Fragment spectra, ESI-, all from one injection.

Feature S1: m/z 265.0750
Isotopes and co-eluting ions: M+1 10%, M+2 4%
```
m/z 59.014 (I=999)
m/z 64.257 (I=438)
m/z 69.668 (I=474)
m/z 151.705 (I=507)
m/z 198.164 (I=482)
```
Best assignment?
Best ion formula, uncertain: C10H17O6S-. A better scan would help confirm this. Some main peaks are unassigned, so the spectrum may be mixed. Retention 11.3 min. CE 77.

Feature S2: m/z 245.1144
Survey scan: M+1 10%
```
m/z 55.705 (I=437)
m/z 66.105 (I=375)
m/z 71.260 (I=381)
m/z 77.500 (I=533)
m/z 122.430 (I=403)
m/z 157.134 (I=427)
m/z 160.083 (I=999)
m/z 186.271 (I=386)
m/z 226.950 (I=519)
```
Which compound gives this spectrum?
Composition C10H17N2O5-; not identified further. A better scan would help confirm this. Some main peaks are unassigned, so the spectrum may be mixed. Retention 11.3 min. CE 77.

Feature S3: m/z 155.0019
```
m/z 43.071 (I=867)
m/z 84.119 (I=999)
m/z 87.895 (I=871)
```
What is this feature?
Best ion formula, uncertain: C3H7O5S-. A better scan would help confirm this. Some main peaks are unassigned, so the spectrum may be mixed. Retention 11.3 min. CE 77.

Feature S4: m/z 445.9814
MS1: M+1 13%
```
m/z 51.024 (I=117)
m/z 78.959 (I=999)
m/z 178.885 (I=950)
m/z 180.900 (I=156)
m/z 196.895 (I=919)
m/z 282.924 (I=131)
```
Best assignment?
Likely inorganic or metal-containing ion. Retention 11.3 min. CE 77.

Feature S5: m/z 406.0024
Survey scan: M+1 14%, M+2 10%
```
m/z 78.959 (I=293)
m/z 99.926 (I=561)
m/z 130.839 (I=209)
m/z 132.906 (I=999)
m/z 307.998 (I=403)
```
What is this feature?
Likely inorganic or metal-containing ion. Retention 11.2 min. CE 77.

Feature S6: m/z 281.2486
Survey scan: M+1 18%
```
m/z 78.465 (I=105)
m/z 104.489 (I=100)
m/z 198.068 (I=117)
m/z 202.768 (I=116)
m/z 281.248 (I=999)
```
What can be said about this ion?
Composition C18H33O2-; not identified further. A better scan would help confirm this. Retention 11.3 min. CE 77.

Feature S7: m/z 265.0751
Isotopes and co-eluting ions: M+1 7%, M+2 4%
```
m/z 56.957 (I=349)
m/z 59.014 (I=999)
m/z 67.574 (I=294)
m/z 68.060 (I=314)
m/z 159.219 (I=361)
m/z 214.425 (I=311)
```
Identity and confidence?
Composition C10H17O6S-; not identified further. A better scan would help confirm this. Some main peaks are unassigned, so the spectrum may be mixed. Retention 11.3 min. CE 77.

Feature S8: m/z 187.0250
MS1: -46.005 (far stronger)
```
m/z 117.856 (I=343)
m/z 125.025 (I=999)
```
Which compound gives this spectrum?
Composition C7H7O6-; not identified further. A better scan would help confirm this. Retention 11.3 min. CE 77.
Annotated peaks: 125.025 = C6H5O3-

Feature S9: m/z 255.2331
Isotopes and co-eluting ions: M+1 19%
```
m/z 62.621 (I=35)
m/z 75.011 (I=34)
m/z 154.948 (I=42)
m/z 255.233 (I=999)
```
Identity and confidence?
Composition C16H31O2-; not identified further. A better scan would help confirm this. Retention 11.3 min. CE 77.

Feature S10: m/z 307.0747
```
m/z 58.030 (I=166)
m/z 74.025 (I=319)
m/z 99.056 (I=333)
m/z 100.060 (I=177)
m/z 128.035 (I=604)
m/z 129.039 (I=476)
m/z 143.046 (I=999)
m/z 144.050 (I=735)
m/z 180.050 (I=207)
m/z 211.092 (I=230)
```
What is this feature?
No formula scored well. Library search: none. The spectrum may be mixed. Retention 11.2 min. CE 77.

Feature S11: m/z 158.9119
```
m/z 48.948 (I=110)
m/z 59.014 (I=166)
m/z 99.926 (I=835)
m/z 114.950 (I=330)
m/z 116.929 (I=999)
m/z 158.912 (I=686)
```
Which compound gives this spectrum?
Likely inorganic or metal-containing ion. The spectrum may be mixed. Retention 11.3 min. CE 77.

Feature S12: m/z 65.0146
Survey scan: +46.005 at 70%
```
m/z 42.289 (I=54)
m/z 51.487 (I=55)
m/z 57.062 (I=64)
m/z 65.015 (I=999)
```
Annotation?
Best ion formula, uncertain: C3HN2-. A better scan would help confirm this. Retention 11.3 min. CE 77.

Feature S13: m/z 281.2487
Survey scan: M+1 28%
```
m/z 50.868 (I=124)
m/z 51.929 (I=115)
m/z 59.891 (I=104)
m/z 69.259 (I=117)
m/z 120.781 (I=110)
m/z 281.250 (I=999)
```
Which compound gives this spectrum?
Composition C18H33O2-; not identified further. A better scan would help confirm this. Retention 11.3 min. CE 77.

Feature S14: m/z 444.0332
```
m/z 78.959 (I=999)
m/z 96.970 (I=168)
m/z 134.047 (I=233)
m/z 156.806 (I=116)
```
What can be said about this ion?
Likely formula C10H17N5O11P2 ([M-H]-, ion C10H16N5O11P2-). Retention 11.3 min. CE 77.
Annotated peaks: 78.959 = O3P- | 96.970 = H2O4P-
Structure candidates for C10H17N5O11P2 [M-H]-, most likely first: NC1N=C2C(=NCN2C2OC(COP(=O)(O)OP(=O)(O)O)C(O)C2O)C(=O)N1: 0.07 | Nc1ncnc2c1NC(O)N2C1OC(COP(=O)(O)OP(=O)(O)O)C(O)C1O: 0.05 | N=c1nc(O)c2c([nH]1)N(C1OC(COP(=O)(O)OP(=O)(O)O)C(O)C1O)CN2 (in silico): 0.03 | something else: 0.85

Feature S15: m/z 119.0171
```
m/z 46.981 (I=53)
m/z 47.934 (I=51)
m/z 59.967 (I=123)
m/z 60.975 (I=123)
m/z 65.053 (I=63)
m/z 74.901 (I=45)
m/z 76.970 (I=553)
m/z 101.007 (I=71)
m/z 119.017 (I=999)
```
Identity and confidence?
Best ion formula, uncertain: C4H7O2S-. Likely class: Sulfonyls. Retention 11.2 min. CE 77.
Annotated peaks: 60.975 = CHOS- | 76.970 = CHO2S- | 101.007 = C4H5OS- | 119.017 = precursor

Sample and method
Organism: Escherichia coli
Acquired on: Thermo Orbitrap Exploris 240
Material: bacterial cell pellet
Dose: 4x MIC
Strain: clinical isolate
Time: 0 h
Dataset: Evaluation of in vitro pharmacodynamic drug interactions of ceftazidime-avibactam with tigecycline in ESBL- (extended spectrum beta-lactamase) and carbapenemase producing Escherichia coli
